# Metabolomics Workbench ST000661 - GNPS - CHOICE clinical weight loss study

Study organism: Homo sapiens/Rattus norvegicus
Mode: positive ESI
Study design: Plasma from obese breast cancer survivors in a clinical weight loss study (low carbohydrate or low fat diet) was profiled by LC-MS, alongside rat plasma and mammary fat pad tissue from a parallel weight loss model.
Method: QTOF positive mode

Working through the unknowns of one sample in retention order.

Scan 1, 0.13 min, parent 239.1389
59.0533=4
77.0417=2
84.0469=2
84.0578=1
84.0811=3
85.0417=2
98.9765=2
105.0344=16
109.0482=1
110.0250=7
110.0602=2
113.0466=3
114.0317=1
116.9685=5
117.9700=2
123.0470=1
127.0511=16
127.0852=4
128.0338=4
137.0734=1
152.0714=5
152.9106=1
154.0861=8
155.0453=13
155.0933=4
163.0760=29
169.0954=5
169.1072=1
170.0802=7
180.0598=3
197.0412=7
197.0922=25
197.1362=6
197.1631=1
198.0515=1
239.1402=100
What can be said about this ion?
Tentative composition C12H19N2O3+. This ion alone may not settle the call.
Fragment ions: 239.1402 C12H19N2O3+ precursor; 197.0922 C9H13N2O3+ (loss of C3H6); 163.0760 C10H11O2+ (loss of C2H8N2O); 155.0453 C6H7N2O3+ (loss of C6H12); 154.0861 C8H12NO2+ (loss of C4H7NO); 152.0714 C8H10NO2+ (loss of C4H9NO); 128.0338 C5H6NO3+; 127.0511 C5H7N2O2+; 110.0602 C6H8NO+; 105.0344 C7H5O+; 84.0811 C5H10N+

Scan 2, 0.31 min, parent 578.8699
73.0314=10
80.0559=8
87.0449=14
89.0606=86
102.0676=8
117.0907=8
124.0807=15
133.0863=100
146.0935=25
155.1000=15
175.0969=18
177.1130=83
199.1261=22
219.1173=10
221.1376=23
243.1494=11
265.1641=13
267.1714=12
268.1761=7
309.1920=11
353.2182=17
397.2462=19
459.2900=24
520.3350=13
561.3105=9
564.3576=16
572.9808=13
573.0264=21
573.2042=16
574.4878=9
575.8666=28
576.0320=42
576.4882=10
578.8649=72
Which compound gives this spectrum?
By mass alone: 133.0863 C6H13O3+, 89.0606 C4H9O2+, 87.0449 C4H7O2+. Commonly read as 133.0863 (polyethylene glycol unit), 89.0606 (polyethylene glycol unit), though other structures fit.

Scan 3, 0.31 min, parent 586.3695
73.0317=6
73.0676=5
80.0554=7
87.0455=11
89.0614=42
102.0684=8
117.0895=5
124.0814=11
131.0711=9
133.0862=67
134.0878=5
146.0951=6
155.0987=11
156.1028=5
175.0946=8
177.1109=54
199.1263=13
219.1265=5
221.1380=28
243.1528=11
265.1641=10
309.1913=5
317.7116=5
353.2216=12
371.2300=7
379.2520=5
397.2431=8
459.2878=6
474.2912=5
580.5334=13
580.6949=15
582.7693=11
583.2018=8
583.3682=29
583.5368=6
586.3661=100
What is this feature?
By mass alone: 133.0862 C6H13O3+, 131.0711 C6H11O3+. Commonly read as 133.0862 (polyethylene glycol unit), though other structures fit.

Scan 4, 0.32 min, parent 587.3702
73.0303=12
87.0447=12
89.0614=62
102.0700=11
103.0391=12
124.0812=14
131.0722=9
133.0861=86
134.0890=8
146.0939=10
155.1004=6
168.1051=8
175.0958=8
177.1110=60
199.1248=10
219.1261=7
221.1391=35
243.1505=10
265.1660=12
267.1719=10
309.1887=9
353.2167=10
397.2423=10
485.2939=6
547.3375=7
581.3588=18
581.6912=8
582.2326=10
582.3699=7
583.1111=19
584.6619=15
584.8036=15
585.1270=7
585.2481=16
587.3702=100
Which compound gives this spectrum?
By mass alone: 133.0861 C6H13O3+, 103.0391 C4H7O3+, 87.0447 C4H7O2+. Commonly read as 133.0861 (polyethylene glycol unit), though other structures fit.

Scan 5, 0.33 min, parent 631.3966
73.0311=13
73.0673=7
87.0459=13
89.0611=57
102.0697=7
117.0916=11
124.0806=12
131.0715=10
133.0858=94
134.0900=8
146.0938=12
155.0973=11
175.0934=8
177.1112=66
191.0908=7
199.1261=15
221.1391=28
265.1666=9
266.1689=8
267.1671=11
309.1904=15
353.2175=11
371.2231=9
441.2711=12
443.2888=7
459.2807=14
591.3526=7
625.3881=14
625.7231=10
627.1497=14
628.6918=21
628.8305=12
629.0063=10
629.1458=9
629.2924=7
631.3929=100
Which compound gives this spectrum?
By mass alone: 117.0916 C6H13O2+.

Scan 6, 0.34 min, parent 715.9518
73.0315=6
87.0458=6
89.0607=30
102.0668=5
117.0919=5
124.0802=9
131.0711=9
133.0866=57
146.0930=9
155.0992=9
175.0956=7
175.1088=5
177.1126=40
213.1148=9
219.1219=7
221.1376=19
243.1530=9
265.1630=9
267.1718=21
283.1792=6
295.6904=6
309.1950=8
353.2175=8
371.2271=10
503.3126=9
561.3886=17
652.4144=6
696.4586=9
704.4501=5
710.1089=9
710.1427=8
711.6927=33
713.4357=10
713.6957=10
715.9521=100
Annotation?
By mass alone: 133.0866 C6H13O3+, 131.0711 C6H11O3+, 117.0919 C6H13O2+. Commonly read as 133.0866 (polyethylene glycol unit), though other structures fit.

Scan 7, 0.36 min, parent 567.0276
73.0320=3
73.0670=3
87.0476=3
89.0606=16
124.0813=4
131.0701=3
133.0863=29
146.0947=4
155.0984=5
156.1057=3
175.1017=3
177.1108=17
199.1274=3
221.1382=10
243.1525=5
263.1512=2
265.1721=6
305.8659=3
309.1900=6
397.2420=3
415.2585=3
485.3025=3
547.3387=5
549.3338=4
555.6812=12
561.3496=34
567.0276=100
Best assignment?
By mass alone: 133.0863 C6H13O3+, 89.0606 C4H9O2+. Commonly read as 133.0863 (polyethylene glycol unit), 89.0606 (polyethylene glycol unit), though other structures fit.

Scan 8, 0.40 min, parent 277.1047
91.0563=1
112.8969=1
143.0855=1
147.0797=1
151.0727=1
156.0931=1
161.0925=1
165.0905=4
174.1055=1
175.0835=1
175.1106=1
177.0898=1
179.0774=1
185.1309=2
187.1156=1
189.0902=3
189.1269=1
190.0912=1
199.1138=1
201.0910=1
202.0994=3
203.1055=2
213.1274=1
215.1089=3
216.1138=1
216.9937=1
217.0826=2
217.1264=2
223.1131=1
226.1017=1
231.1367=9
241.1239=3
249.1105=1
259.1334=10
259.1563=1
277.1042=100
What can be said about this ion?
Losses from the precursor: C2H2O3 to 203.1055.

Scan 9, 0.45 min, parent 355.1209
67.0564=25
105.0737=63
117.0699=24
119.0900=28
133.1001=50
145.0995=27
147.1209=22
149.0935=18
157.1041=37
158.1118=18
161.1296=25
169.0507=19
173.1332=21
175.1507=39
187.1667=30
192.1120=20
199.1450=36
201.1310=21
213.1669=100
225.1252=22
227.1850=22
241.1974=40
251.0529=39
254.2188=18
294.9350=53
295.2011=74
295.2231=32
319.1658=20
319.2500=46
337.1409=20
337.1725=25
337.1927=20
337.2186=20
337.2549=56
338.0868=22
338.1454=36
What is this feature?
By mass alone: 173.1332 C13H17+, 117.0699 C9H9+.

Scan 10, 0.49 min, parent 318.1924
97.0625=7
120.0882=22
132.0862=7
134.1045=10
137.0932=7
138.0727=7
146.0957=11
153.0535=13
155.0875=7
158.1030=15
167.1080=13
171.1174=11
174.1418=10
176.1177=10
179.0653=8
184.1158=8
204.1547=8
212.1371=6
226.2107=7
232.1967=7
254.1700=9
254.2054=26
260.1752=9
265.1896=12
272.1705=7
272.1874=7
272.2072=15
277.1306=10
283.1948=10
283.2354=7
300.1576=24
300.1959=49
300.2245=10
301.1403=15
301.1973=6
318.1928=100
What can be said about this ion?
Losses from the precursor: CH2O2 to 272.1874. By mass alone: 146.0957 C10H12N+.

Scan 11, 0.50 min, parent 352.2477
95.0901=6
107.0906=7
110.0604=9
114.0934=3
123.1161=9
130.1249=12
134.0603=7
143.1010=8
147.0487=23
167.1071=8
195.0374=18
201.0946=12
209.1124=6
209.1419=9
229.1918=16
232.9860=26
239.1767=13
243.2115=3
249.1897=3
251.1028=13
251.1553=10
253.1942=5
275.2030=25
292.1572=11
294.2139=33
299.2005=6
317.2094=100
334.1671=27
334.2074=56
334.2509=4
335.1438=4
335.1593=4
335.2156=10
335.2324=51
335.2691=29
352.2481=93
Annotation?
Tentative composition C20H34NO4+.

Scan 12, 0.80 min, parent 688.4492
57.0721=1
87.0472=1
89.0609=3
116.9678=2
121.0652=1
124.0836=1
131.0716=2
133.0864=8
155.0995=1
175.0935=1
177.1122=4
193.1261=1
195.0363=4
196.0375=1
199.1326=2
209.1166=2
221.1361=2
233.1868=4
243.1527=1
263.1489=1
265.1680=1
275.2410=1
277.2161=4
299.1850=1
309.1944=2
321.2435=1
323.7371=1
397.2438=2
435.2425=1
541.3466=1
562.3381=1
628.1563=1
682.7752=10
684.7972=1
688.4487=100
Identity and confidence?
By mass alone: 133.0864 C6H13O3+, 121.0652 C8H9O+. Commonly read as 133.0864 (polyethylene glycol unit), though other structures fit.

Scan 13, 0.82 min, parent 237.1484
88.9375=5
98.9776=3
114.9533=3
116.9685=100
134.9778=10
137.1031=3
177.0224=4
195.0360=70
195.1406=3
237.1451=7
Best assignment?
Tentative composition C14H21O3+. This spectrum alone may not be enough to confirm it. Much of the strong signal is not assigned to this ion.

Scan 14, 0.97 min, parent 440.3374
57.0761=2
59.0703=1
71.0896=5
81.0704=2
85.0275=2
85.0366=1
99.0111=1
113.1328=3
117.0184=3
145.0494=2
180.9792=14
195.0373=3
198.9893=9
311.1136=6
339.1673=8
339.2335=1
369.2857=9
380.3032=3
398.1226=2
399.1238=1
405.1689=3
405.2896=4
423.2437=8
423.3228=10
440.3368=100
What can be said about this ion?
By mass alone: 113.1328 C8H17+, 81.0704 C6H9+.

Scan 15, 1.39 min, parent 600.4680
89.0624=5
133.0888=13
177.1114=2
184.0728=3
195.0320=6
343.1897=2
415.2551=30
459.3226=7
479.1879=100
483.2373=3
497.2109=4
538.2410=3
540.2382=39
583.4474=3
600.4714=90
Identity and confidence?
Tentative composition C30H66NO10+. This spectrum alone may not be enough to confirm it.

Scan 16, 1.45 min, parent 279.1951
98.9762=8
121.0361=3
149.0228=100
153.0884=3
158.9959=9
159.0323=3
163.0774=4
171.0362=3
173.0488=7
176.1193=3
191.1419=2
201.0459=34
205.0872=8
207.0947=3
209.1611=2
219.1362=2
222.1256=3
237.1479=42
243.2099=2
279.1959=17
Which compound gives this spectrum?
Tentative composition C17H27O3+. This spectrum alone may not be enough to confirm it.
